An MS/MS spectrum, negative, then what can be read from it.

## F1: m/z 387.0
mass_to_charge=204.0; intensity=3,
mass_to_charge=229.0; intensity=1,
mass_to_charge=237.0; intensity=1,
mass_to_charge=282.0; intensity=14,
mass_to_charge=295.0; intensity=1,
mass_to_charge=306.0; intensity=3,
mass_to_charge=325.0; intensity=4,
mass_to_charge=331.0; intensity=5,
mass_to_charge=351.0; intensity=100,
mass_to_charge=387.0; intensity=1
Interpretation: [M-H]- of C12H4Cl2F6N4; probably N#Cc1nn(-c2c(Cl)cc(C(F)(F)F)cc2Cl)c(N)c1C(F)(F)F or a near isomer. Likely class: Azoles. (p = 0.73).
Structure candidates for C12H4Cl2F6N4 [M-H]-, most likely first: N#Cc1nn(-c2c(Cl)cc(C(F)(F)F)cc2Cl)c(N)c1C(F)(F)F: 33%; other: 67%
